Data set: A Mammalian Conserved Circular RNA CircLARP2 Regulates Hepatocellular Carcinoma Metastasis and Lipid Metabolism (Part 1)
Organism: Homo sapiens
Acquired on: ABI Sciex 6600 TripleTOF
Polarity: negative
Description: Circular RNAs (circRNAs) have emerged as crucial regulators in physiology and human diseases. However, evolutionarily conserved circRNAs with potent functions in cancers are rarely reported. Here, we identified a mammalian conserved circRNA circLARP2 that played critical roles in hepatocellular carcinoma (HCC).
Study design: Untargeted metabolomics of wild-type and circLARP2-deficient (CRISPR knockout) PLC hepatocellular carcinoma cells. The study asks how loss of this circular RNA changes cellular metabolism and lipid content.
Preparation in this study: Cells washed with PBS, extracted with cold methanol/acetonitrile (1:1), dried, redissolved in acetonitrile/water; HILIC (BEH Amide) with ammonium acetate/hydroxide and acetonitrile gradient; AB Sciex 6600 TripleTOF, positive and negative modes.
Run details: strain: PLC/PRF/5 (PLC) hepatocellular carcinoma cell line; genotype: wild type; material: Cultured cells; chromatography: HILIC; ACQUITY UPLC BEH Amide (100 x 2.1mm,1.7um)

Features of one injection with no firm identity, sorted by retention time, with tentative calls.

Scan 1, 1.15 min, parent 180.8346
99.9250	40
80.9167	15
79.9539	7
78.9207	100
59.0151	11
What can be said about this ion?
Reads as inorganic or metal-containing ion. Estimated probability 0.80.

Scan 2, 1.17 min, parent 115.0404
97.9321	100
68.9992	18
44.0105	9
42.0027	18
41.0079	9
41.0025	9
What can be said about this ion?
Ion C5H7O3-, likely [M-H]- of C5H8O3; structure open. Some main peaks are unassigned, so the spectrum may be mixed.

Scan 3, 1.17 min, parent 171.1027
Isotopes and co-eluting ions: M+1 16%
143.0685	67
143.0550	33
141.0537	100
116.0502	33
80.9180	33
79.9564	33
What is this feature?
Best ion formula, uncertain: C9H15O3-. Some main peaks are unassigned, so the spectrum may be mixed.

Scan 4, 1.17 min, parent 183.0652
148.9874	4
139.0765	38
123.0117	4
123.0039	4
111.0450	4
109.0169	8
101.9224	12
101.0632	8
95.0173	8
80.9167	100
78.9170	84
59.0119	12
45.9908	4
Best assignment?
Best ion formula, uncertain: C9H11O4-. The call may need more than this one scan. Some main peaks are unassigned, so the spectrum may be mixed. The spectrum may be mixed.

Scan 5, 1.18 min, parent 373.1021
373.1063	11
283.2675	43
158.9824	11	C6H8Br-
91.0210	11
80.9167	11
78.9182	100	Br-
59.0130	72	C2H3O2-
Identity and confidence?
Best ion formula, uncertain: C17H26BrO4-. Estimated probability 0.68. The spectrum may be mixed.

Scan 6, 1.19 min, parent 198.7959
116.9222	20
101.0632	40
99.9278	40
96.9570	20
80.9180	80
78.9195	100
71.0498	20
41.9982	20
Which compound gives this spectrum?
Reads as inorganic or metal-containing ion. Estimated probability 0.65. The spectrum may be mixed.

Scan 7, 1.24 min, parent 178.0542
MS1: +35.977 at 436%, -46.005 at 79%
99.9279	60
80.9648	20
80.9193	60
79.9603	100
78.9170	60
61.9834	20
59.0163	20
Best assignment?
Best ion formula, uncertain: C6H12NO3S-. Some main peaks are unassigned, so the spectrum may be mixed.

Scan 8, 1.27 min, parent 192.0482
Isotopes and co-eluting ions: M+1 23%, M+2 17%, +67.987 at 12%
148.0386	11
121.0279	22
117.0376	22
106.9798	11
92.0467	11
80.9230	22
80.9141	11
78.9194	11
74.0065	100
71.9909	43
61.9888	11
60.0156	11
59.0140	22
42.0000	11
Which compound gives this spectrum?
Formula candidates: C10H10NOS- (35% of fragment height).
